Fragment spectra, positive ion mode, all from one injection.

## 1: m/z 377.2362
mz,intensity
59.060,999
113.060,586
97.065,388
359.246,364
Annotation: Ion formula probably C18H34NO7+. The selected precursor is its M+1 isotope peak. The spectrum may be mixed. Elutes at 1780 s. CE 30.

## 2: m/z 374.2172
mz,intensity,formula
88.111,999,C5H14N+
74.096,676,C4H12N+
97.064,492,C6H9O+
134.053,415,
355.055,391,
157.839,355,
Annotation: Ion formula probably C18H32NO7+. A better scan would help confirm this. The spectrum may be mixed. Elutes at 1779 s. CE 30.

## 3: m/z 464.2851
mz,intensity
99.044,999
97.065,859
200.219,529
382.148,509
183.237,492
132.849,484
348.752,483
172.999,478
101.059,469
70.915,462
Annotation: Ion formula probably C22H42NO9+. Another ion of the same compound would help confirm this. Some main peaks are unassigned, so the spectrum may be mixed. Elutes at 1780 s. CE 30.

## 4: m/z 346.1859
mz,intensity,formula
99.044,999,C5H7O2+
111.080,930,C7H11O+
101.059,893,C5H9O2+
74.096,877,C4H12N+
106.933,817,
58.950,799,
Annotation: Ion formula C16H28NO7+; adduct and structure open. A better scan would help confirm this. The spectrum may be mixed. Elutes at 1780 s. CE 30.

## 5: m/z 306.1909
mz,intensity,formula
113.059,999,C6H9O2+
97.065,798,C6H9O+
89.935,756,
93.969,698,
Annotation: Ion formula probably C14H28NO6+. A better scan would help confirm this. Elutes at 1781 s. CE 30.

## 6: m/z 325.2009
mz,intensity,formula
123.081,999,C8H11O+
121.101,495,C9H13+
70.949,452,
220.118,411,
Annotation: Ion formula probably C18H29O5+. The spectrum may be mixed. Elutes at 1778 s. CE 30.
Structure candidates for C18H28O5 [M+H]+, most likely first: CC(=O)CC1OC2OC3(C)CCC4C(C)CCC(C1C)C24OO3 0.09; C=C(C)OC1OC2OC3(C)CCC4C(C)CCC(C1C)C24OO3 0.03; CC(C)CC1C(=O)OC2OC3(C)CCC4C(C)CCC1C24OO3 0.03; none of these 0.85

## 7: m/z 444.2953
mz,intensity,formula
88.112,999,C5H14N+
86.924,350,
72.906,327,
203.093,313,C12H13NO2+•
Annotation: Ion formula probably C23H42NO7+. A better scan would help confirm this. The spectrum may be mixed. Elutes at 1780 s. CE 30.

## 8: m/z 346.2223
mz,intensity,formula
88.112,999,C5H14N+
97.065,887,C6H9O+
74.096,886,C4H12N+
113.059,803,C6H9O2+
99.044,746,C5H7O2+
123.080,553,C8H11O+
111.080,510,C7H11O+
101.059,468,C5H9O2+
115.075,354,C6H11O2+
95.085,350,C7H11+
169.086,328,C9H13O3+
59.060,269,
153.091,240,C9H13O2+
109.064,229,C7H9O+
99.080,220,C6H11O+
109.101,220,C8H13+
102.127,219,C6H16N+
60.081,218,C3H10N+
125.096,208,C8H13O+
123.117,197,C9H15+
165.091,195,C10H13O2+
121.101,192,C9H13+
185.081,190,C9H13O4+
69.070,188,C5H9+
125.060,187,C7H9O2+
157.086,175,C8H13O3+
57.033,171,C3H5O+
137.096,158,C9H13O+
Annotation: Ion formula probably C17H32NO6+. A better scan would help confirm this. Elutes at 1780 s. CE 30.

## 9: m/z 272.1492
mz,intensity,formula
167.106,999,C10H15O2+
111.044,605,C6H7O2+
255.124,408,
209.116,341,C12H17O3+ loss of CH5NO2
231.203,325,
219.219,320,
Annotation: Ion formula probably C13H22NO5+. Elutes at 1780 s. CE 30.

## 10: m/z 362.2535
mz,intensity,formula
99.044,999,C5H7O2+
97.065,910,C6H9O+
113.059,542,C6H9O2+
111.080,442,C7H11O+
104.992,430,
55.054,394,C4H7+
248.314,357,
208.141,353,
68.982,339,
302.872,334,
71.049,327,C4H7O+
Annotation: Ion formula probably C18H36NO6+. The spectrum may be mixed. Elutes at 1780 s. CE 30.

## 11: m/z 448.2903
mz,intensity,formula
88.112,999,C5H14N+
97.064,239,C6H9O+
115.076,232,C6H11O2+
212.086,196,
76.948,190,
Annotation: Ion formula probably C22H42NO8+. A better scan would help confirm this. Elutes at 1779 s. CE 30.

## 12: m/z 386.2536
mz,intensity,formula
88.112,999,C5H14N+
74.096,352,C4H12N+
342.748,327,
335.028,302,
102.057,256,
Annotation: Ion formula probably C20H36NO6+. The spectrum may be mixed. Elutes at 1779 s. CE 30.

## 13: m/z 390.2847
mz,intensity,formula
88.112,999,C5H14N+
169.086,689,C9H13O3+
99.044,653,C5H7O2+
149.023,613,C8H5O3+
74.096,588,C4H12N+
157.086,554,C8H13O3+
116.882,512,
249.764,493,
92.076,471,
Annotation: Ion formula probably C20H40NO6+. Another ion of the same compound would help confirm this. The spectrum may be mixed. Elutes at 1778 s. CE 30.

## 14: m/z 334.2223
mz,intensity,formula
97.065,999,C6H9O+
113.060,684,C6H9O2+
101.060,500,C5H9O2+
115.075,410,C6H11O2+
57.033,330,C3H5O+
99.044,304,C5H7O2+
109.065,261,C7H9O+
169.086,217,C9H13O3+
311.914,200,
73.065,199,C4H9O+
322.312,188,
Annotation: Likely formula C16H28O6 ([M+NH4]+, ion C16H32NO6+). The spectrum may be mixed. Elutes at 1779 s. CE 30.

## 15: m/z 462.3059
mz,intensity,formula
97.065,999,C6H9O+
123.080,888,C8H11O+
88.112,859,C5H14N+
59.060,612,
Annotation: Ion formula probably C23H44NO8+. Another ion of the same compound would help confirm this. The spectrum may be mixed. Elutes at 1779 s. CE 30.

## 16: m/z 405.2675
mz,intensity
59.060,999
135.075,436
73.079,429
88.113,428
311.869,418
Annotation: Ion formula probably C20H38NO7+. The selected precursor is its M+1 isotope peak. The spectrum may be mixed. Elutes at 1780 s. CE 30.

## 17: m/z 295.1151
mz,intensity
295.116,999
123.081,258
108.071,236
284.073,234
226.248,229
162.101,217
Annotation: Ion formula C13H20NaO6+; adduct and structure open. Another ion of the same compound would help confirm this. The spectrum may be mixed. Elutes at 1778 s. CE 30.

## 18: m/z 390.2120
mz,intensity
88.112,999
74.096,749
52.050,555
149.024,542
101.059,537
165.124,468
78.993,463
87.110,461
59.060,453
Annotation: Ion formula probably C18H32NO8+. A better scan would help confirm this. The spectrum may be mixed. Elutes at 1779 s. CE 30.

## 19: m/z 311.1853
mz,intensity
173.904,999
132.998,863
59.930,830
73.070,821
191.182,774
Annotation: Ion formula probably C17H27O5+. Another ion of the same compound would help confirm this. Some main peaks are unassigned, so the spectrum may be mixed. The spectrum may be mixed. Elutes at 1778 s. CE 30.

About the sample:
Species: Caenorhabditis elegans
MS platform: Thermo Orbitrap ID-X Tribrid
Study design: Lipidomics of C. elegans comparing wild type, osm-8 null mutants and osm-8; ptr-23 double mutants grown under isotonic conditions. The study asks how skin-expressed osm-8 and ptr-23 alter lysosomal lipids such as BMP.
Material: whole worms (day 1 adults)
Medium: NGM plates with OP50, 51 mM NaCl
Method: positive mode lipidomics, C18
Genotype: wild type
Time: day 1 adult
Study: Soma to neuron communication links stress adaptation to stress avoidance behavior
